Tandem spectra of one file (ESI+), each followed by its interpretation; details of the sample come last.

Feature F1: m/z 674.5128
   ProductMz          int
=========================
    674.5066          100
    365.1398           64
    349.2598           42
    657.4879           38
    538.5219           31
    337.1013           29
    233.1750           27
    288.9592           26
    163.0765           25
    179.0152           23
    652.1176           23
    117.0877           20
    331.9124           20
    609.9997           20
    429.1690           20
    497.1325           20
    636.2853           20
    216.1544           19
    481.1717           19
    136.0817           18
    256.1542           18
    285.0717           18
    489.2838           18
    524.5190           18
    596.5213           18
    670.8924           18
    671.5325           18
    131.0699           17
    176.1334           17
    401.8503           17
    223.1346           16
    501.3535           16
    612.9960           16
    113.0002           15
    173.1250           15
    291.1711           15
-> Best ion formula, uncertain: C33H72NO12+. A better scan would help confirm this. Observed at 5.1 min.

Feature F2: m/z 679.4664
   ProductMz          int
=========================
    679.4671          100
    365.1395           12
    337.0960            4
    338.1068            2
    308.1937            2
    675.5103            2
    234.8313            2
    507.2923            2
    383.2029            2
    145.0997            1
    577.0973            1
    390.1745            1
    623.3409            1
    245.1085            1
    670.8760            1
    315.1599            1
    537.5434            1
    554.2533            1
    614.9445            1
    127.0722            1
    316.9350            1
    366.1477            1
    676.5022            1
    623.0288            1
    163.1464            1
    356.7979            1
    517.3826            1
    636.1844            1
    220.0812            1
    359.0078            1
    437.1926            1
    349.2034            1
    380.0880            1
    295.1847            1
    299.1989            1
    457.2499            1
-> Best ion formula, uncertain: C33H68NaO12+. Another ion of the same compound would help confirm this. Observed at 5.1 min.

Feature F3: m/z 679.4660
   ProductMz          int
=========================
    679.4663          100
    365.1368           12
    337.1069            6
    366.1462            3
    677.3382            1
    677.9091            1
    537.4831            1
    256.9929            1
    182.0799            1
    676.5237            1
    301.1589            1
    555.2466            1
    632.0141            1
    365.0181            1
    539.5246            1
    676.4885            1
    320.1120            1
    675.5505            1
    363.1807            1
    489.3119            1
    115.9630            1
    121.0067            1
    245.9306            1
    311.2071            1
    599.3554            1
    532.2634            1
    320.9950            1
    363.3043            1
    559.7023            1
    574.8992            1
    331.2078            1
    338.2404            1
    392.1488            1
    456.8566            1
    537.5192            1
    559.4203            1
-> Best ion formula, uncertain: C33H68NaO12+. Another ion of the same compound would help confirm this. Observed at 5.1 min.

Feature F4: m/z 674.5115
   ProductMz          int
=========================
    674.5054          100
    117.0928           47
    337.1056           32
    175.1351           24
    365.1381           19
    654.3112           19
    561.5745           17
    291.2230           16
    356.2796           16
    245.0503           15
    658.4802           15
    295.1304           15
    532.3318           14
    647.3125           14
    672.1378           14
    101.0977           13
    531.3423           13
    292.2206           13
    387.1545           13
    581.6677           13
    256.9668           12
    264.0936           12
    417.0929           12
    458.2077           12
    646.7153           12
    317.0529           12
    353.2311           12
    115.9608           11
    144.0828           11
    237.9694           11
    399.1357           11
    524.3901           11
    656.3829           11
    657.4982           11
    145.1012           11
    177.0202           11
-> Best ion formula, uncertain: C33H72NO12+. A better scan would help confirm this. Observed at 5.1 min.

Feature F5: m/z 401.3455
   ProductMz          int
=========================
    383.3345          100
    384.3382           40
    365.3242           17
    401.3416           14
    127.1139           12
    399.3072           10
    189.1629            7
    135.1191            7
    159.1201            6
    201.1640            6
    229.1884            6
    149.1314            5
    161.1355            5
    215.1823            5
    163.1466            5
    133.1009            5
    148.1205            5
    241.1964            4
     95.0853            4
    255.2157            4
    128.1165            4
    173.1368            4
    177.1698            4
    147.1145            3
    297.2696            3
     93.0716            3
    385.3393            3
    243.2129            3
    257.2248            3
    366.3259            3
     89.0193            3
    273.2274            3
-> Tentatively 24-oxocholesterol (LMST01010133), CC(C)C(=O)CCC(C)C1CCC2C3CC=C4CC(O)CCC4(C)C3CCC12C or a related isomer (C27H44O2, [M+H]+). Likely class: Steroids and steroid derivatives. Observed at 5.3 min.
Candidates for C27H44O2 [M+H]+, with the chance of each: 24-oxocholesterol (LMST01010133), CC(C)C(=O)CCC(C)C1CCC2C3CC=C4CC(O)CCC4(C)C3CCC12C 26%; none of these 74%
Peak formulas, by exact mass: 401.3416 C27H45O2+ precursor; 383.3345 C27H43O+; 365.3242 C27H41+; 201.1640 C15H21+; 189.1629 C14H21+; 163.1466 C12H19+; 149.1314 C11H17+; 133.1009 C10H13+

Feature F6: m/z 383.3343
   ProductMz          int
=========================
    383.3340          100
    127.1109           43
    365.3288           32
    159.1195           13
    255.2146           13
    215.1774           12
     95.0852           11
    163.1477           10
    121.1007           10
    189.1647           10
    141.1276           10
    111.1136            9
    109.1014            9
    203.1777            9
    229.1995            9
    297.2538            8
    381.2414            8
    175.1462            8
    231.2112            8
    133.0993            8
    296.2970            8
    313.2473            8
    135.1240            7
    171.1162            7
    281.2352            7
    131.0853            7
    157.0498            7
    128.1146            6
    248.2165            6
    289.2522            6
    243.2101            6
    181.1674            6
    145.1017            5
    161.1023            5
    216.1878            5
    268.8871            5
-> The ion is C27H43O+. A better scan would help confirm this. Observed at 5.3 min.
Candidates for C27H42O [M+H]+, with the chance of each: 7-dehydrodesmosterol, CC(C)=CCCC(C)C1CCC2C3=CC=C4CC(O)CCC4(C)C3CCC21C 24%; CC(C)=CC=CC(C)C1CCC2C3CC=C4CC(O)CCC4(C)C3CCC12C 5%; CC(C)C(=O)CCC(C)C1CCC2C3CC=C4C=CCCC4(C)C3CCC12C 3%; CC(CC1=CCCC1)C1CCC2C3CC=C4CC(O)CCC4(C)C3CCC12C 3%; none of these 65%
Peak formulas, by exact mass: 383.3340 C27H43O+ precursor; 289.2522 C20H33O+; 243.2101 C18H27+; 231.2112 C17H27+; 215.1774 C16H23+; 203.1777 C15H23+; 189.1647 C14H21+; 175.1462 C13H19+; 171.1162 C13H15+; 163.1477 C12H19+; 145.1017 C11H13+; 141.1276 C9H17O+; 131.0853 C10H11+; 127.1109 C8H15O+; 121.1007 C9H13+; 109.1014 C8H13+; 95.0852 C7H11+

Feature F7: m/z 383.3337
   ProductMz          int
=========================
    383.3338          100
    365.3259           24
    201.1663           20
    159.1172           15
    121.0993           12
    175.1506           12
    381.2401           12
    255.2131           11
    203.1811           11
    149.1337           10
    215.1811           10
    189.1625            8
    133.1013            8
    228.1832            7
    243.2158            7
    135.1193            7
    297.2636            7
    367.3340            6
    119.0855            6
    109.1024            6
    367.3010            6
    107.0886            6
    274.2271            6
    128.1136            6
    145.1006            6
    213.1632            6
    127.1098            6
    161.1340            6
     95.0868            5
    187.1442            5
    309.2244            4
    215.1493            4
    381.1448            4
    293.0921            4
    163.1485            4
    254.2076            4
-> The ion is C27H43O+. Likely class: Steroids and steroid derivatives. Observed at 5.3 min.
Candidates for C27H42O [M+H]+, with the chance of each: 7-dehydrodesmosterol, CC(C)=CCCC(C)C1CCC2C3=CC=C4CC(O)CCC4(C)C3CCC21C 11%; cholest-5-en-23-yn-3beta-ol, CC(C)C#CCC(C)C1CCC2C3CC=C4CC(O)CCC4(C)C3CCC12C 7%; CC(C)C(=O)CCC(C)C1CCC2C3CC=C4C=CCCC4(C)C3CCC12C 5%; none of these 77%
Peak formulas, by exact mass: 383.3338 C27H43O+ precursor; 367.3010 C26H39O+; 255.2131 C19H27+; 215.1811 C16H23+; 213.1632 C16H21+; 203.1811 C15H23+; 201.1663 C15H21+; 189.1625 C14H21+; 163.1485 C12H19+; 161.1340 C12H17+; 159.1172 C12H15+; 149.1337 C11H17+; 145.1006 C11H13+; 133.1013 C10H13+; 121.0993 C9H13+; 119.0855 C9H11+; 109.1024 C8H13+; 95.0868 C7H11+

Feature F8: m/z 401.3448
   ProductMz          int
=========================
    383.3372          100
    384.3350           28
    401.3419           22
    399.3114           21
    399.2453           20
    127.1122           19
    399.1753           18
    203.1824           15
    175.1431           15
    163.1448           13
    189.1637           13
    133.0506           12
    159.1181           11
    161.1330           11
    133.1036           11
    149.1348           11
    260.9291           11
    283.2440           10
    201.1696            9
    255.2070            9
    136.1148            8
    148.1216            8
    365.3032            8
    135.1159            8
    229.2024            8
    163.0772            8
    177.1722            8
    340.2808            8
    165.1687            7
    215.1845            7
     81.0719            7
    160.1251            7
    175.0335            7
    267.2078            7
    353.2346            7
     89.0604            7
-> Best ion formula, uncertain: C27H45O2+. Observed at 5.3 min.

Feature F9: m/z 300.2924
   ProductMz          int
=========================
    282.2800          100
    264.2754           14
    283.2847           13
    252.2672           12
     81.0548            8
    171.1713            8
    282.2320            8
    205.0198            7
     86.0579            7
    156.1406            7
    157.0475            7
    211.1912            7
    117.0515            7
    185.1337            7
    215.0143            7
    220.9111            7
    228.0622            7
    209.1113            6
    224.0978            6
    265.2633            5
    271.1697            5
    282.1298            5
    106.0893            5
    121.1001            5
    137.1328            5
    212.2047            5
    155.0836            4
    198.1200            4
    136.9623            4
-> Likely formula C18H37NO2 ([M+H]+, ion C18H38NO2+). Observed at 5.4 min.
Peak formulas, by exact mass: 282.2800 C18H36NO+; 252.2672 C17H34N+; 137.1328 C10H17+; 121.1001 C9H13+

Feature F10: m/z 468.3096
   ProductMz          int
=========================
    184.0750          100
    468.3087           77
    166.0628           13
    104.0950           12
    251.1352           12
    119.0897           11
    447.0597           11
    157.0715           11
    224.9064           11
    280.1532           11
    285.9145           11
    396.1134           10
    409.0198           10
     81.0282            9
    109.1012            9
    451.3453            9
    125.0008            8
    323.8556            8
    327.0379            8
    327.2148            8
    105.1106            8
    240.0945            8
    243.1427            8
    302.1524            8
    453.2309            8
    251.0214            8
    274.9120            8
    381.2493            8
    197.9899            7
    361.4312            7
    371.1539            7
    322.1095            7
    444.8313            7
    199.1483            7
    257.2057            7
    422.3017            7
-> Best ion formula, uncertain: C22H47NO7P+. Likely class: Glycerophospholipids. Observed at 5.4 min.
Peak formulas, by exact mass: 468.3087 C22H47NO7P+ precursor; 422.3017 C21H45NO5P+; 199.1483 C15H19+; 166.0628 C5H13NO3P+; 125.0008 C2H6O4P+; 109.1012 C8H13+

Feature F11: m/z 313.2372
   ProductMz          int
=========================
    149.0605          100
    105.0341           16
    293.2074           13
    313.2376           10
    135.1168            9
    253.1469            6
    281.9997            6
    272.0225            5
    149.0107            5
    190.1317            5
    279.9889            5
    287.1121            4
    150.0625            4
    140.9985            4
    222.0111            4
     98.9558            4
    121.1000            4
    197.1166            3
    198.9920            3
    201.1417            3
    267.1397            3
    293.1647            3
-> Likely formula C18H32O4 ([M+H]+, ion C18H33O4+). A better scan would help confirm this. Observed at 5.5 min.
Peak formulas, by exact mass: 313.2376 C18H33O4+ precursor; 149.0605 C9H9O2+; 135.1168 C10H15+; 105.0341 C7H5O+

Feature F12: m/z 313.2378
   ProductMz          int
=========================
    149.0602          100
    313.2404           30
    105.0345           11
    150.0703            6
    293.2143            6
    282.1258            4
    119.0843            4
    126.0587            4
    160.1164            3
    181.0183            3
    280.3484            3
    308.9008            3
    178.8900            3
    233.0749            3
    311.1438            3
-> Best ion formula, uncertain: C18H33O4+. A better scan would help confirm this. Observed at 5.5 min.
Peak formulas, by exact mass: 313.2404 C18H33O4+ precursor; 149.0602 C9H9O2+; 105.0345 C7H5O+

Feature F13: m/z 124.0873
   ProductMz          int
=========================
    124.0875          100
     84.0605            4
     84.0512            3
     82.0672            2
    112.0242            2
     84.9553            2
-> Best ion formula, uncertain: C6H10N3+. Observed at 5.6 min.

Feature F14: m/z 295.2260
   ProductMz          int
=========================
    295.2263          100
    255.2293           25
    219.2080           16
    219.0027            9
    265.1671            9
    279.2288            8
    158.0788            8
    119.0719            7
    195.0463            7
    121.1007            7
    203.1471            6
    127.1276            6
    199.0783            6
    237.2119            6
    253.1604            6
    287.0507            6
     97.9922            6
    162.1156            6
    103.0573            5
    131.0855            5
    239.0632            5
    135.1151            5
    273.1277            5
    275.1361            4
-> Best ion formula, uncertain: C18H31O3+. A better scan would help confirm this. Observed at 5.7 min.

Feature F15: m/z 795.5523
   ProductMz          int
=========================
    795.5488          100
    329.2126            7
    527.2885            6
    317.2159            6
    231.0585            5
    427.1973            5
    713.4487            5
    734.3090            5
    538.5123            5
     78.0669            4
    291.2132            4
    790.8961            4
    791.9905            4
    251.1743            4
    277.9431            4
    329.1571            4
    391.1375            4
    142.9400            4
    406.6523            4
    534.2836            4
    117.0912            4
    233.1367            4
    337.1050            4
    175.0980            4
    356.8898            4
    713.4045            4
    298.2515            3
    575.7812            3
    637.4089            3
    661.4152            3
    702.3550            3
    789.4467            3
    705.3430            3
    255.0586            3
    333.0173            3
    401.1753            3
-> Best ion formula, uncertain: C39H80NaO14+. Another ion of the same compound would help confirm this. Observed at 5.7 min.

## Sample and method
Organism: Homo sapiens
Acquired on: impact
Clinical group: healthy
Time: day 0
Extract: ethanol-water (9:1)
Material: feces
Method: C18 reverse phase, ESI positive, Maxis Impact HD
Data set: Malawi Legume Study
